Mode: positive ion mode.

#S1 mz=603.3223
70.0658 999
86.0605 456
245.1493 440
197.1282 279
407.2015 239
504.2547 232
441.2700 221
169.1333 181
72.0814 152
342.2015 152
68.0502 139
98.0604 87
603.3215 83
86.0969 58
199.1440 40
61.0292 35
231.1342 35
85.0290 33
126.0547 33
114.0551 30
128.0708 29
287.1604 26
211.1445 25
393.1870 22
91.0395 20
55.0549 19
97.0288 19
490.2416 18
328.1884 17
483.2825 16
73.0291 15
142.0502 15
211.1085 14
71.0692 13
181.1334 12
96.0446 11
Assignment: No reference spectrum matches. No confident formula. Neutral losses: C6H10O5 to 441.2700. By mass alone: 169.1333 C9H17N2O+, 98.0604 C5H8NO+, 86.0969 C5H12N+, 86.0605 C4H8NO+. CE 27.5.

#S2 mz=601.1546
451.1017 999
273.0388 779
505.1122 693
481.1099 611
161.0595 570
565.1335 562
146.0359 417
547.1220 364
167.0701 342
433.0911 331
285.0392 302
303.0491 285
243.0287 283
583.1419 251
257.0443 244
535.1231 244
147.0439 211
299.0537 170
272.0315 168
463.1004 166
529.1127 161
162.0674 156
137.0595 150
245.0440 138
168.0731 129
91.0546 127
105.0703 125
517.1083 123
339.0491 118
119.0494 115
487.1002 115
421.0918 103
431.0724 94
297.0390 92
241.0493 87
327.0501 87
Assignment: Best ion formula, uncertain: C29H29O14+. CE 27.5.
Annotated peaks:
- 91.0546 C7H7+
- 105.0703 C8H9+
- 119.0494 C8H7O+
- 137.0595 C8H9O2+
- 146.0359 C9H6O2+•
- 147.0439 C9H7O2+
- 161.0595 C10H9O2+
- 162.0674 C10H10O2+•
- 167.0701 C9H11O3+
- 241.0493 C14H9O4+
- 243.0287 C13H7O5+
- 245.0440 C13H9O5+
- 257.0443 C14H9O5+
- 272.0315 C14H8O6+•
- 273.0388 C14H9O6+
- 285.0392 C15H9O6+
- 297.0390 C16H9O6+
- 327.0501 C17H11O7+
- 421.0918 C23H17O8+
- 433.0911 C24H17O8+
- 451.1017 C24H19O9+
- 505.1122 C27H21O10+ (loss of C2H8O4)
- 529.1127 C29H21O10+ (loss of H8O4)
- 535.1231 C28H23O11+ (loss of CH6O3)
- 565.1335 C29H25O12+ (loss of 2 H2O)

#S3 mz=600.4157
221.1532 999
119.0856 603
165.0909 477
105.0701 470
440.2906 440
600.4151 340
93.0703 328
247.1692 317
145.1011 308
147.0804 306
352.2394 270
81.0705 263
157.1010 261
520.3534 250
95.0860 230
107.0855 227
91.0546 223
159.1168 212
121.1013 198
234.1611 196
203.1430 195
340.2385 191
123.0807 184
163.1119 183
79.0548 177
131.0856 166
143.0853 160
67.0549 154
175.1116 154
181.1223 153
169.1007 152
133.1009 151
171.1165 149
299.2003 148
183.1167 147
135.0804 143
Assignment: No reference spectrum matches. No confident formula. By mass alone: 163.1119 C11H15O+, 159.1168 C12H15+, 157.1010 C12H13+, 145.1011 C11H13+, 143.0853 C11H11+, 135.0804 C9H11O+, 133.1009 C10H13+, 131.0856 C10H11+, 123.0807 C8H11O+, 121.1013 C9H13+, 119.0856 C9H11+, 107.0855 C8H11+, 105.0701 C8H9+, 95.0860 C7H11+, 93.0703 C7H9+, 91.0546 C7H7+, 79.0548 C6H7+. Possible markers: 91.0546 (benzyl or tropylium). CE 27.5.

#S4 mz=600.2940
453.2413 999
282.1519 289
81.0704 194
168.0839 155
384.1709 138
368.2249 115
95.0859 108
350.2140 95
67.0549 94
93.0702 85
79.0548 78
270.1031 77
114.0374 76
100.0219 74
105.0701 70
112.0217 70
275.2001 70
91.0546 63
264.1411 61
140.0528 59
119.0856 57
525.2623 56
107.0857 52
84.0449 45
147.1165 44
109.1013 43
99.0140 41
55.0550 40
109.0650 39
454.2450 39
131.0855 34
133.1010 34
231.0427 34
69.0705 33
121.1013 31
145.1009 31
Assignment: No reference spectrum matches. Candidate ion formulas, none certain: C28H46N3O9S+ (88% of fragment height). By mass alone: 119.0856 C9H11+, 107.0857 C8H11+, 105.0701 C8H9+, 95.0859 C7H11+, 93.0702 C7H9+, 91.0546 C7H7+, 81.0704 C6H9+, 79.0548 C6H7+. CE 27.5.

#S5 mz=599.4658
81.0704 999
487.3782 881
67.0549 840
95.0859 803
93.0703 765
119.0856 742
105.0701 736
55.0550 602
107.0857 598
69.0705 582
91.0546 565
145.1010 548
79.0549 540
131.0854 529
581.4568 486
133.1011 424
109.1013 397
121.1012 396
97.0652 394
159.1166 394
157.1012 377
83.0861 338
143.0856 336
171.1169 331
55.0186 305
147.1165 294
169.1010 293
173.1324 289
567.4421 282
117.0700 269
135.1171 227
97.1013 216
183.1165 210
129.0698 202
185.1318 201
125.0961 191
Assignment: Best ion formula, uncertain: C38H63O5+. CE 27.5.
Annotated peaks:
- 55.0186 C3H3O+
- 55.0550 C4H7+
- 67.0549 C5H7+
- 69.0705 C5H9+
- 79.0549 C6H7+
- 81.0704 C6H9+
- 83.0861 C6H11+
- 91.0546 C7H7+
- 93.0703 C7H9+
- 95.0859 C7H11+
- 97.0652 C6H9O+
- 97.1013 C7H13+
- 105.0701 C8H9+
- 107.0857 C8H11+
- 109.1013 C8H13+
- 117.0700 C9H9+
- 119.0856 C9H11+
- 121.1012 C9H13+
- 125.0961 C8H13O+
- 129.0698 C10H9+
- 131.0854 C10H11+
- 133.1011 C10H13+
- 135.1171 C10H15+
- 143.0856 C11H11+
- 145.1010 C11H13+
- 147.1165 C11H15+
- 157.1012 C12H13+
- 159.1166 C12H15+
- 169.1010 C13H13+
- 171.1169 C13H15+
- 173.1324 C13H17+
- 183.1165 C14H15+
- 185.1318 C14H17+
- 487.3782 C31H51O4+
- 567.4421 C37H59O4+ (loss of CH4O)
- 581.4568 C38H61O4+ (loss of H2O)

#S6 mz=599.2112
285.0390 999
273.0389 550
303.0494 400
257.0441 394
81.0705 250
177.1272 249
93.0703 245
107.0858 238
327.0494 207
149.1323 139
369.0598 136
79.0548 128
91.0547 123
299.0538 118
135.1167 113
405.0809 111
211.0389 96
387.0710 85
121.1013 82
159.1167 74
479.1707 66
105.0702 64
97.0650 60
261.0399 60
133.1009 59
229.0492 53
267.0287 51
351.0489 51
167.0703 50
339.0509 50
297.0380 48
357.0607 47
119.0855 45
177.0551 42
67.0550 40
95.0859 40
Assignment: Best ion formula, uncertain: C31H35O12+. CE 27.5.
Annotated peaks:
- 67.0550 C5H7+
- 79.0548 C6H7+
- 81.0705 C6H9+
- 91.0547 C7H7+
- 93.0703 C7H9+
- 95.0859 C7H11+
- 97.0650 C6H9O+
- 105.0702 C8H9+
- 107.0858 C8H11+
- 119.0855 C9H11+
- 121.1013 C9H13+
- 133.1009 C10H13+
- 135.1167 C10H15+
- 149.1323 C11H17+
- 159.1167 C12H15+
- 167.0703 C9H11O3+
- 177.0551 C10H9O3+
- 177.1272 C12H17O+
- 211.0389 C13H7O3+
- 229.0492 C13H9O4+
- 257.0441 C14H9O5+
- 261.0399 C13H9O6+
- 273.0389 C14H9O6+
- 285.0390 C15H9O6+
- 303.0494 C15H11O7+
- 327.0494 C17H11O7+
- 339.0509 C18H11O7+
- 357.0607 C18H13O8+
- 369.0598 C19H13O8+
- 387.0710 C19H15O9+
- 405.0809 C19H17O10+
- 479.1707 C27H27O8+

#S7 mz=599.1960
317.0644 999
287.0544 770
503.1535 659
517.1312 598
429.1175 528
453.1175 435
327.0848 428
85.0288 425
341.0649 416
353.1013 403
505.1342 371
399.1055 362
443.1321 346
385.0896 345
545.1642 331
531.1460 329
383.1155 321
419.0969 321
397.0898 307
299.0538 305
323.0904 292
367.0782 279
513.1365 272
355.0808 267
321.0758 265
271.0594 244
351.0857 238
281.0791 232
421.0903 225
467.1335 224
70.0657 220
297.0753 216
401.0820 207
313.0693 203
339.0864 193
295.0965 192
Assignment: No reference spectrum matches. No confident formula. By mass alone: 85.0288 C4H5O2+, 70.0657 C4H8N+. Possible markers: 70.0657 (proline immonium). CE 27.5.

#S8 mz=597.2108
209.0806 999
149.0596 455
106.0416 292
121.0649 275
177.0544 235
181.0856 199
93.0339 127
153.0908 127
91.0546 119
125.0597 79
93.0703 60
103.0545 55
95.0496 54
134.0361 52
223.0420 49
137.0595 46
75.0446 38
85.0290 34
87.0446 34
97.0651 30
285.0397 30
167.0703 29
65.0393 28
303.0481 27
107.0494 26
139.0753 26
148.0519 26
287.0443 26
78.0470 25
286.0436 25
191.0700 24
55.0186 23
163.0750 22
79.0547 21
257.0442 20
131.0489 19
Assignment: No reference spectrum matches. Candidate ion formulas, none certain: C35H33O9+ (97% of fragment height). The first would be C35H32O9 as [M+H]+. If C35H33O9+: main product ions: 209.0806 C11H13O4+, 181.0856 C10H13O3+, 177.0544 C10H9O3+, 153.0908 C9H13O2+, 149.0596 C9H9O2+, 137.0595 C8H9O2+, 125.0597 C7H9O2+, 121.0649 C8H9O+, 103.0545 C8H7+, 95.0496 C6H7O+, 93.0703 C7H9+, 93.0339 C6H5O+, 91.0546 C7H7+. CE 27.5.

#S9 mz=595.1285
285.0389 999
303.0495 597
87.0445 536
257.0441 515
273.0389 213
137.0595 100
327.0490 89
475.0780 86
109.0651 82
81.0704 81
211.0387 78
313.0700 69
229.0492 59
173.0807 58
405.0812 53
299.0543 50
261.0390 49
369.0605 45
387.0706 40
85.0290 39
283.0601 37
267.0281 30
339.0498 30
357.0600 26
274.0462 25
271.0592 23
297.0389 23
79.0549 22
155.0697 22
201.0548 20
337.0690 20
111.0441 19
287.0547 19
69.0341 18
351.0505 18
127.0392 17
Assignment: C26H27O16+; most likely C26H26O16 as [M+H]+. No structure assigned. CE 27.5.
Annotated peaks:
- 81.0704 C6H9+
- 87.0445 C4H7O2+
- 109.0651 C7H9O+
- 137.0595 C8H9O2+
- 173.0807 C8H13O4+
- 211.0387 C13H7O3+
- 229.0492 C13H9O4+
- 257.0441 C14H9O5+
- 261.0390 C13H9O6+
- 273.0389 C14H9O6+
- 285.0389 C15H9O6+
- 303.0495 C15H11O7+
- 369.0605 C19H13O8+
- 387.0706 C19H15O9+
- 405.0812 C19H17O10+

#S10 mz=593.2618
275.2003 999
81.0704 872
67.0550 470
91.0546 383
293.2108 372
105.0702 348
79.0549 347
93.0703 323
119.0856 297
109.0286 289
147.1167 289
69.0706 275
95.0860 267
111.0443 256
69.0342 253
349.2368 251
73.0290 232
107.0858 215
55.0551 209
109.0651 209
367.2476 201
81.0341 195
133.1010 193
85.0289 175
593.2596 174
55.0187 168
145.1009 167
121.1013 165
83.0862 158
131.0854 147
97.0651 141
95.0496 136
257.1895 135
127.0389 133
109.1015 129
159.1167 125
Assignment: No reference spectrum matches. No confident formula. By mass alone: 159.1167 C12H15+, 147.1167 C11H15+, 145.1009 C11H13+, 133.1010 C10H13+, 131.0854 C10H11+, 127.0389 C6H7O3+, 121.1013 C9H13+, 119.0856 C9H11+, 111.0443 C6H7O2+, 109.1015 C8H13+, 109.0651 C7H9O+, 109.0286 C6H5O2+, 107.0858 C8H11+, 105.0702 C8H9+, 97.0651 C6H9O+, 95.0860 C7H11+, 95.0496 C6H7O+, 93.0703 C7H9+, 91.0546 C7H7+, 85.0289 C4H5O2+, 83.0862 C6H11+, 81.0704 C6H9+, 81.0341 C5H5O+, 79.0549 C6H7+, 73.0290 C3H5O2+. Possible markers: 91.0546 (benzyl or tropylium). CE 27.5.

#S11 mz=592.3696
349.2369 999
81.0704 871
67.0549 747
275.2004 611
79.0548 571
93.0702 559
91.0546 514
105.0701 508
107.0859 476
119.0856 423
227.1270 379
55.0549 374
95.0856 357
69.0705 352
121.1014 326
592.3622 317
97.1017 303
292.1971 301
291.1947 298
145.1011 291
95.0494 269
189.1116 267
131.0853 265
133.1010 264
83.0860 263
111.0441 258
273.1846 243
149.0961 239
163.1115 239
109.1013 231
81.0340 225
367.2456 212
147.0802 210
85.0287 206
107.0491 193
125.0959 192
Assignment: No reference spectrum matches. No confident formula. By mass alone: 163.1115 C11H15O+, 149.0961 C10H13O+, 147.0802 C10H11O+, 145.1011 C11H13+, 133.1010 C10H13+, 131.0853 C10H11+, 125.0959 C8H13O+, 121.1014 C9H13+, 119.0856 C9H11+, 111.0441 C6H7O2+, 109.1013 C8H13+, 107.0859 C8H11+, 107.0491 C7H7O+, 105.0701 C8H9+, 97.1017 C7H13+, 95.0856 C7H11+, 95.0494 C6H7O+, 93.0702 C7H9+, 91.0546 C7H7+, 85.0287 C4H5O2+, 83.0860 C6H11+, 81.0704 C6H9+, 81.0340 C5H5O+, 79.0548 C6H7+. Possible markers: 91.0546 (benzyl or tropylium). CE 27.5.

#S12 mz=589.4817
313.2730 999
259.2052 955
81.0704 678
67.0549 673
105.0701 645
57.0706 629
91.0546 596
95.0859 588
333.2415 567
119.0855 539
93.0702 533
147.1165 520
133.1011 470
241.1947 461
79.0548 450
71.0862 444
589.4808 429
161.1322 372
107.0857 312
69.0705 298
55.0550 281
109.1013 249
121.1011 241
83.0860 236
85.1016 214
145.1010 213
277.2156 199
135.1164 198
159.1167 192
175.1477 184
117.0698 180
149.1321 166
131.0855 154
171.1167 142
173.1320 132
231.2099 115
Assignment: Composition C37H65O5+; not identified further. Likely class: Glycerolipids. CE 27.5.
Annotated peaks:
- 55.0550 C4H7+
- 57.0706 C4H9+
- 67.0549 C5H7+
- 69.0705 C5H9+
- 71.0862 C5H11+
- 79.0548 C6H7+
- 81.0704 C6H9+
- 83.0860 C6H11+
- 85.1016 C6H13+
- 91.0546 C7H7+
- 93.0702 C7H9+
- 95.0859 C7H11+
- 105.0701 C8H9+
- 107.0857 C8H11+
- 109.1013 C8H13+
- 117.0698 C9H9+
- 119.0855 C9H11+
- 121.1011 C9H13+
- 131.0855 C10H11+
- 133.1011 C10H13+
- 135.1164 C10H15+
- 145.1010 C11H13+
- 147.1165 C11H15+
- 149.1321 C11H17+
- 159.1167 C12H15+
- 161.1322 C12H17+
- 171.1167 C13H15+
- 173.1320 C13H17+
- 175.1477 C13H19+
- 241.1947 C18H25+
- 259.2052 C18H27O+
- 277.2156 C18H29O2+
- 589.4808 precursor

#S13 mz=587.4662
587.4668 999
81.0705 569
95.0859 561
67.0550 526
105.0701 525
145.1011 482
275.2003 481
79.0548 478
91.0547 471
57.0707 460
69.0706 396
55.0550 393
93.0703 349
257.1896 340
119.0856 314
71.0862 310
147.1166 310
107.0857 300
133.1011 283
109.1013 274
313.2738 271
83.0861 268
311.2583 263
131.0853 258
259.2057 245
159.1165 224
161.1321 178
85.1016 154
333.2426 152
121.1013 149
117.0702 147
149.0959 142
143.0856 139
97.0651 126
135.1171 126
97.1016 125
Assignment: Best ion formula, uncertain: C37H63O5+. CE 27.5.
Annotated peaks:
- 55.0550 C4H7+
- 57.0707 C4H9+
- 67.0550 C5H7+
- 69.0706 C5H9+
- 71.0862 C5H11+
- 79.0548 C6H7+
- 81.0705 C6H9+
- 83.0861 C6H11+
- 85.1016 C6H13+
- 91.0547 C7H7+
- 93.0703 C7H9+
- 95.0859 C7H11+
- 97.0651 C6H9O+
- 97.1016 C7H13+
- 105.0701 C8H9+
- 107.0857 C8H11+
- 109.1013 C8H13+
- 117.0702 C9H9+
- 119.0856 C9H11+
- 121.1013 C9H13+
- 131.0853 C10H11+
- 133.1011 C10H13+
- 135.1171 C10H15+
- 143.0856 C11H11+
- 145.1011 C11H13+
- 147.1166 C11H15+
- 149.0959 C10H13O+
- 159.1165 C12H15+
- 161.1321 C12H17+
- 257.1896 C18H25O+
- 259.2057 C18H27O+
- 275.2003 C18H27O2+
- 311.2583 C19H35O3+
- 313.2738 C19H37O3+
- 333.2426 C21H33O3+
- 587.4668 precursor

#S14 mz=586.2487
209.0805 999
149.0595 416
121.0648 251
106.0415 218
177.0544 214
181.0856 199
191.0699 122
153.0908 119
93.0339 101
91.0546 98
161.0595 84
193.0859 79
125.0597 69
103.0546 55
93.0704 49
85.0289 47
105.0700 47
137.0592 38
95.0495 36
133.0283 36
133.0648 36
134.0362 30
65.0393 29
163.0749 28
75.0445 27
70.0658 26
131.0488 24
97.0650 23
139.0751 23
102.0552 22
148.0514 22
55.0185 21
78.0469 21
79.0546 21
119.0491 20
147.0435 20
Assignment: [M+NH4]+ of C27H36O13; a weak lead is Citrusin B, COc1cc(C(O)C(CO)Oc2c(OC)cc(C=CCO)cc2OC)ccc1OC1OC(CO)C(O)C(O)C1O or something close to it. CE 27.5.
Candidates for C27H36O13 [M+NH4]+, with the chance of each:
- Citrusin B, COc1cc(C(O)C(CO)Oc2c(OC)cc(C=CCO)cc2OC)ccc1OC1OC(CO)C(O)C(O)C1O, p=0.30
- Guaiacylglycerol beta-sinapyl ether 7-O-glucoside, COc1cc(C(OC2OC(CO)C(O)C(O)C2O)C(CO)Oc2c(OC)cc(C=CCO)cc2OC)ccc1O, p=0.11
- COc1cc(C(O)C(CO)Oc2c(OC)cc(C=CCOC3OC(CO)C(O)C(O)C3O)cc2OC)ccc1O, p=0.03
- none of these, p=0.56
Annotated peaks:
- 85.0289 C4H5O2+
- 91.0546 C7H7+
- 93.0339 C6H5O+
- 93.0704 C7H9+
- 103.0546 C8H7+
- 105.0700 C8H9+
- 106.0415 C7H6O+•
- 121.0648 C8H9O+
- 125.0597 C7H9O2+
- 149.0595 C9H9O2+
- 153.0908 C9H13O2+
- 161.0595 C10H9O2+
- 177.0544 C10H9O3+
- 181.0856 C10H13O3+
- 191.0699 C11H11O3+
- 193.0859 C11H13O3+
- 209.0805 C11H13O4+

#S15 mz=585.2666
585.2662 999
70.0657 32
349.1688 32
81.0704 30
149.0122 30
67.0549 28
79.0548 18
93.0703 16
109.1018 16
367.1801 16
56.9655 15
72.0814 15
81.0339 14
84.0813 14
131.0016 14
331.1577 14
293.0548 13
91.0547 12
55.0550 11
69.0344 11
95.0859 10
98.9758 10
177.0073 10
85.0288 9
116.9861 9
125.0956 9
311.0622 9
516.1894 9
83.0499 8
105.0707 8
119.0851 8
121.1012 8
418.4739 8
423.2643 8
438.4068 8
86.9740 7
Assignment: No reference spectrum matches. No confident formula. By mass alone: 121.1012 C9H13+, 109.1018 C8H13+, 95.0859 C7H11+, 93.0703 C7H9+, 91.0547 C7H7+, 85.0288 C4H5O2+, 84.0813 C5H10N+, 81.0704 C6H9+, 81.0339 C5H5O+, 79.0548 C6H7+, 72.0814 C4H10N+, 70.0657 C4H8N+. Possible markers: 91.0547 (benzyl or tropylium), 84.0813 (lysine or pipecolate immonium), 70.0657 (proline immonium). CE 27.5.

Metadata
Organism listed for the study: Bombax ceiba
MS platform: Q Exactive
Project: Reference metabolome of Bombax ceiba, several tissues, redundant spectra removed
